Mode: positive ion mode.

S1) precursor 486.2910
70.066 [10]
71.049 [8] C4H7O+
73.029 [10] C3H5O2+
81.070 [8] C6H9+
84.081 [14]
85.029 [26] C4H5O2+
85.101 [8] C6H13+
86.097 [8]
91.054 [8] C7H7+
93.927 [6]
95.085 [6] C7H11+
97.028 [42] C5H5O2+
97.065 [6] C6H9O+
102.092 [6]
109.101 [9] C8H13+
111.059 [5]
112.112 [13]
114.092 [12]
119.086 [7] C9H11+
145.049 [12] C6H9O4+
147.138 [62] C8H19O2+
174.112 [8] C8H16NO3+
184.169 [11] C11H22NO+
241.191 [8]
263.111 [6] C11H19O7+
312.734 [8]
425.177 [6]
447.347 [8]
473.088 [8]
486.293 [100] precursor
-> Tentative composition C21H44NO11+. Estimated probability 0.56. Observed at 532 s.

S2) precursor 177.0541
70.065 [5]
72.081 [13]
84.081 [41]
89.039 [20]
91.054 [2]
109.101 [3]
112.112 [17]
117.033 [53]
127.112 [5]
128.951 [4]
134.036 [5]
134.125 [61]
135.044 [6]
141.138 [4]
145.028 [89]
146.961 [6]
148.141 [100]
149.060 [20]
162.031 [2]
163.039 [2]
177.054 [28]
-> Mass differences fit CO to 149.060, CH4O to 145.028, C2H4O2 to 117.033. Small ions: 89.039 C7H5+, 72.081 C4H10N+, 70.065 C4H8N+. No formula scored well. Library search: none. Observed at 447 s.

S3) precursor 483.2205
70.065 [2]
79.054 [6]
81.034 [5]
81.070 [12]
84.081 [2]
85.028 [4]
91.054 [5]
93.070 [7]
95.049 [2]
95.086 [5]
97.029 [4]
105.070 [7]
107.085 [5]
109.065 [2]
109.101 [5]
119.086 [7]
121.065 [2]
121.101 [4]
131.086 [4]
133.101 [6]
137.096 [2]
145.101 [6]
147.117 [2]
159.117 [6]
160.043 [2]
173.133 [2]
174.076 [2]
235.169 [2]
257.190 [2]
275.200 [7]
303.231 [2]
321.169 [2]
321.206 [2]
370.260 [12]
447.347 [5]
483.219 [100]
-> Mass differences fit C6H10O5 to 321.169. Small ions: 173.133 C13H17+, 159.117 C12H15+, 147.117 C11H15+, 145.101 C11H13+, 137.096 C9H13O+, 133.101 C10H13+, 131.086 C10H11+, 121.101 C9H13+, 121.065 C8H9O+, 119.086 C9H11+, 109.101 C8H13+, 109.065 C7H9O+, 107.085 C8H11+, 105.070 C8H9+, 97.029 C5H5O2+, 95.086 C7H11+, 93.070 C7H9+, 91.054 C7H7+, 85.028 C4H5O2+, 84.081 C5H10N+, 81.070 C6H9+, 81.034 C5H5O+, 79.054 C6H7+, 70.065 C4H8N+. Possible markers: 91.054 (benzyl or tropylium), 84.081 (lysine or pipecolate immonium). No formula scored well. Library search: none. Observed at 562 s.

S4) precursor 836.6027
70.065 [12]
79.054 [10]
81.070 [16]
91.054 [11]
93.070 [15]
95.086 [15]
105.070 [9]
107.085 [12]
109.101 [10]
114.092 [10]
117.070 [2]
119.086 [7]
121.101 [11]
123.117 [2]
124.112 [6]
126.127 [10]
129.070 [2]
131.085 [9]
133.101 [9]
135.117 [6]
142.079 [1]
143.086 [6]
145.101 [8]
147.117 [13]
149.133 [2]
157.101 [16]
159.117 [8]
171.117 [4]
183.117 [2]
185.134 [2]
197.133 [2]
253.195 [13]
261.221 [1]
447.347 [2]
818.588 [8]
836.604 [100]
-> Small ions: 171.117 C13H15+, 159.117 C12H15+, 157.101 C12H13+, 149.133 C11H17+, 147.117 C11H15+, 145.101 C11H13+, 143.086 C11H11+, 135.117 C10H15+, 133.101 C10H13+, 131.085 C10H11+, 129.070 C10H9+, 126.127 C8H16N+, 124.112 C8H14N+, 123.117 C9H15+, 121.101 C9H13+, 119.086 C9H11+, 117.070 C9H9+, 114.092 C6H12NO+, 109.101 C8H13+, 107.085 C8H11+, 105.070 C8H9+, 95.086 C7H11+, 93.070 C7H9+, 91.054 C7H7+, 81.070 C6H9+, 79.054 C6H7+, 70.065 C4H8N+. Possible markers: 91.054 (benzyl or tropylium), 70.065 (proline immonium). No formula scored well. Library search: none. Observed at 616 s.

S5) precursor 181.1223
79.054 [4]
81.070 [4] C6H9+
83.049 [23] C5H7O+ loss of C6H10O
85.065 [3]
91.054 [4]
93.070 [10] C7H9+ loss of C4H8O2
95.049 [11] C6H7O+ loss of C5H10O
95.086 [4] C7H11+ loss of C4H6O2
97.065 [16] C6H9O+ loss of C5H8O
98.961 [7]
105.070 [4] C8H9+ loss of C3H8O2
107.086 [12] C8H11+ loss of C3H6O2
111.968 [4]
116.972 [100]
119.085 [4]
121.065 [6] C8H9O+ loss of C3H8O
121.101 [20] C9H13+ loss of C2H4O2
123.080 [45] C8H11O+ loss of C3H6O
123.117 [2]
125.060 [42] C7H9O2+ loss of C4H8
135.081 [8] C9H11O+ loss of C2H6O
135.117 [8] C10H15+ loss of CH2O2
139.076 [8] C8H11O2+ loss of C3H6
139.988 [27]
145.101 [11] C11H13+ loss of 2 H2O
148.962 [7]
163.075 [3]
163.112 [82] C11H15O+ loss of H2O
163.148 [2]
181.122 [33] precursor
-> Ion C11H17O2+, likely [M+H]+ of C11H16O2; structure open. Estimated probability 0.90. Observed at 836 s.

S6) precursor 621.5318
72.081 [5] C4H10N+
84.081 [32] C5H10N+
98.096 [3]
112.112 [100] C7H14N+
125.096 [3]
129.139 [46] C7H17N2+
182.154 [13] C11H20NO+
184.170 [9] C11H22NO+
310.285 [2]
312.302 [2]
476.372 [2]
603.521 [4]
621.532 [83] precursor
-> Ion C36H69N4O4+, likely [M+H]+ of C36H68N4O4; structure open. Estimated probability 0.90. Observed at 523 s.

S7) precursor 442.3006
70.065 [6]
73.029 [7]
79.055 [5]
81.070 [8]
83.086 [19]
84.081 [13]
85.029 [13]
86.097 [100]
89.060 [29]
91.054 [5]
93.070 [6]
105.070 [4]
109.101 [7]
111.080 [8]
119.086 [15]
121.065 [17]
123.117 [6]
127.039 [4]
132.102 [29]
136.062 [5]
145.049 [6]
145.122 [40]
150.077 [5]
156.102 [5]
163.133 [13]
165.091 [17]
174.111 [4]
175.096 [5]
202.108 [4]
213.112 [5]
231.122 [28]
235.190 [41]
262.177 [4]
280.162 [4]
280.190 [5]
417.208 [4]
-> Tentative formulas, best first: C20H44NO9+ (score 0.83, explains 100%). Assuming C20H44NO9+: fragments: 235.190 C12H27O4+, 231.122 C11H19O5+, 213.112 C11H17O4+, 202.108 C9H16NO4+, 175.096 C8H15O4+, 165.091 C10H13O2+, 163.133 C8H19O3+, 156.102 C8H14NO2+, 145.122 C8H17O2+, 145.049 C6H9O4+, 127.039 C6H7O3+, 123.117 C9H15+, 121.065 C8H9O+, 119.086 C9H11+, 111.080 C7H11O+, 109.101 C8H13+, 93.070 C7H9+, 91.054 C7H7+, 89.060 C4H9O2+, 85.029 C4H5O2+, 83.086 C6H11+, 81.070 C6H9+, 79.055 C6H7+, 73.029 C3H5O2+. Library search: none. Observed at 537 s.

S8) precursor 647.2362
81.070 [1] C6H9+
83.049 [1] C5H7O+
84.081 [4] C5H10N+
86.097 [1] C5H12N+
91.054 [1] C7H7+
93.070 [1] C7H9+
95.049 [1] C6H7O+
95.086 [1] C7H11+
97.101 [1] C7H13+
107.085 [1] C8H11+
109.065 [1] C7H9O+
109.101 [1] C8H13+
112.112 [11] C7H14N+
119.085 [1] C9H11+
125.060 [1] C7H9O2+
125.096 [1] C8H13O+
129.139 [5] C7H17N2+
133.101 [1] C10H13+
135.080 [1] C9H11O+
136.062 [1]
145.101 [1] C11H13+
152.143 [1] C10H18N+
163.112 [2] C11H15O+
165.092 [1] C10H13O2+
173.133 [1] C13H17+
181.122 [1] C11H17O2+
184.170 [1] C11H22NO+
221.154 [1] C14H21O2+
256.189 [1]
375.339 [1]
376.286 [1]
432.395 [1]
447.355 [1]
449.421 [2]
484.175 [1]
647.236 [100] precursor
-> Tentatively Grossamide or its isomer, COc1cc(C2Oc3c(OC)cc(C=CC(=O)NCCc4ccc(O)cc4)cc3C2C(=O)NCCc2ccc(O)cc2)ccc1O or a related isomer (C36H36N2O8, [M+Na]+). This ion alone may not settle the call. Estimated probability 0.69. Observed at 588 s.

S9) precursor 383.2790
79.055 [20] C6H7+
81.070 [30] C6H9+
83.086 [12] C6H11+
91.054 [18] C7H7+
93.070 [29] C7H9+
95.049 [14] C6H7O+
95.085 [47] C7H11+
97.065 [24] C6H9O+
97.101 [16] C7H13+
105.070 [21] C8H9+
107.085 [36] C8H11+
109.065 [13] C7H9O+
109.101 [48] C8H13+
111.044 [7] C6H7O2+
111.081 [13] C7H11O+
119.086 [22] C9H11+
121.101 [21] C9H13+
123.042 [40]
123.080 [32] C8H11O+
123.117 [11] C9H15+
125.096 [93] C8H13O+
133.102 [30] C10H13+
135.117 [16] C10H15+
137.059 [11]
137.096 [20] C9H13O+
149.096 [13] C10H13O+
159.117 [13] C12H15+
169.047 [17]
179.107 [86] C11H15O2+
237.110 [15]
263.199 [21] C17H27O2+
273.185 [12]
291.195 [100]
295.152 [14]
319.225 [16] C20H31O3+ loss of C2H8O2
337.237 [14] C20H33O4+ loss of C2H6O
-> Ion C22H39O5+, likely [M+H]+ of C22H38O5; structure open. Estimated probability 0.88. Observed at 817 s.

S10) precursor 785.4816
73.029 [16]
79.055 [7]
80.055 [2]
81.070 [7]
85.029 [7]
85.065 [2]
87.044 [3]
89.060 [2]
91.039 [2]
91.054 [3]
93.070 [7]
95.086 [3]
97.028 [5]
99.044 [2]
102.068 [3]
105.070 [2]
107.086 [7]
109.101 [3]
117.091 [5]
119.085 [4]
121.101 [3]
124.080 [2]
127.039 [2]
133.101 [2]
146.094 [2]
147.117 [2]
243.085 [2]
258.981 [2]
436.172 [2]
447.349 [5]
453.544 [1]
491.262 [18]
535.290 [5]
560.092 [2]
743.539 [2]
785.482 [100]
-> Small ions: 147.117 C11H15+, 133.101 C10H13+, 127.039 C6H7O3+, 121.101 C9H13+, 119.085 C9H11+, 109.101 C8H13+, 107.086 C8H11+, 105.070 C8H9+, 97.028 C5H5O2+, 95.086 C7H11+, 93.070 C7H9+, 91.054 C7H7+, 91.039 C3H7O3+, 89.060 C4H9O2+, 87.044 C4H7O2+, 85.029 C4H5O2+, 81.070 C6H9+, 79.055 C6H7+, 73.029 C3H5O2+. Possible markers: 91.054 (benzyl or tropylium). No formula scored well. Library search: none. Observed at 837 s.

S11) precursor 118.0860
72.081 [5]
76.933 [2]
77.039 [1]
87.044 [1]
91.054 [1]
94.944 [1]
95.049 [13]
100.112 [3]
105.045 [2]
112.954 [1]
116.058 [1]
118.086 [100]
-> Tentative composition C5H12NO2+. Possibly formed in the source. Observed at 616 s.

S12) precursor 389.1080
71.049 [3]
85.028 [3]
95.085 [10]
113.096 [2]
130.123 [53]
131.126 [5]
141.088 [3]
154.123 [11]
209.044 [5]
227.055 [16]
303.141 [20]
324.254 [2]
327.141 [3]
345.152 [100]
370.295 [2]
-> Mass differences fit C6H10O5 to 227.055. Small ions: 154.123 C9H16NO+, 130.123 C7H16NO+, 95.085 C7H11+. No formula scored well. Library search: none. Observed at 558 s.

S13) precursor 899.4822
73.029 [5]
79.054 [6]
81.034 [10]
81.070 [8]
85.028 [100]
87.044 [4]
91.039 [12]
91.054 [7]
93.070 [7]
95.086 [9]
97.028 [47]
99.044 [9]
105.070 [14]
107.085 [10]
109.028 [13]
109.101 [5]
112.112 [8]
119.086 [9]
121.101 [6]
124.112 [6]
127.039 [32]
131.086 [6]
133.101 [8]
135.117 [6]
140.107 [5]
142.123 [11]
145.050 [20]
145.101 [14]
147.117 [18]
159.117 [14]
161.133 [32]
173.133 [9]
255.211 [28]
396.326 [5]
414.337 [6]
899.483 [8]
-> Ion formula C45H72NO17+; adduct and structure open. Class: Steroids and steroid derivatives. The selected precursor is its M+1 isotope peak. Estimated probability 0.95. Observed at 503 s.

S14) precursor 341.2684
79.054 [35] C6H7+
81.070 [58] C6H9+
83.049 [16] C5H7O+
83.086 [32] C6H11+
91.054 [24] C7H7+
93.070 [57] C7H9+
95.049 [28] C6H7O+
95.086 [59] C7H11+
97.065 [26] C6H9O+
97.101 [24] C7H13+
105.070 [33] C8H9+
107.086 [41] C8H11+
109.065 [16] C7H9O+
109.101 [67] C8H13+
111.080 [17] C7H11O+
119.086 [36] C9H11+
121.101 [31] C9H13+
123.081 [29] C8H11O+
125.096 [27] C8H13O+
133.101 [28] C10H13+
135.117 [25] C10H15+
137.096 [29] C9H13O+
139.112 [31] C9H15O+
145.101 [22] C11H13+
147.117 [20] C11H15+
149.132 [17] C11H17+
151.112 [15] C10H15O+
157.101 [14] C12H13+
159.117 [14] C12H15+
161.133 [16] C12H17+
165.127 [22] C11H17O+
173.117 [17] C9H17O3+
249.221 [14] C17H29O+ loss of C3H8O3
277.216 [100] C18H29O2+ loss of C2H8O2
295.226 [39] C18H31O3+ loss of C2H6O
323.259 [14] C20H35O3+ loss of H2O
-> Tentatively the lipid FA 18:2;O2 ethyl ester (C20H36O4, [M+H]+). Estimated probability 0.51. Observed at 671 s.

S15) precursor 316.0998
70.065 [2] C4H8N+
72.081 [2] C4H10N+
83.011 [1]
84.081 [9] C5H10N+
95.085 [1]
110.060 [1]
112.112 [25] C7H14N+
113.021 [4] C3H6NaO3+
113.115 [4]
116.071 [1]
126.055 [1]
129.139 [11]
130.142 [1]
137.083 [1]
148.037 [2] C6H7NNaO2+
170.154 [9]
171.157 [2]
187.946 [1]
203.224 [1]
208.059 [5] C8H11NNaO4+
212.977 [1]
216.124 [1]
224.203 [1]
226.069 [25] C8H13NNaO5+ loss of C3H6O3
237.981 [1]
241.228 [3]
244.079 [18] C8H15NNaO6+ loss of C3H4O2
258.983 [5]
270.983 [1]
298.085 [4]
316.100 [100] precursor
-> Likely N-Acetylmuramic Acid, CC(=O)NC1C(O)OC(CO)C(O)C1OC(C)C(=O)O (C11H19NO8, [M+Na]+). Class: Organooxygen compounds. Estimated probability 0.78. Observed at 225 s.
Candidates for C11H19NO8 [M+Na]+, with the chance of each: N-Acetylmuramic Acid, CC(=O)NC1C(O)OC(CO)C(O)C1OC(C)C(=O)O (87%) | other (13%)

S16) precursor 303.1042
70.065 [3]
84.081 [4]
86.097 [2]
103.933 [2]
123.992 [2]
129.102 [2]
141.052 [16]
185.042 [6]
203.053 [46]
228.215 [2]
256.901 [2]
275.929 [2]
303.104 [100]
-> Mass differences fit C6H10O5 to 141.052. Small ions: 84.081 C5H10N+, 70.065 C4H8N+. No formula scored well. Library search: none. Observed at 433 s.

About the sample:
Organism or sample type: Solanum lycopersicum
Instrument: Q Exactive
Method: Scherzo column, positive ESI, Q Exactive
Extract: methanol-water (1:1)
Material: Seedling
Time: 1 days post planting
Study: Tomato Endophyte Positive Mode
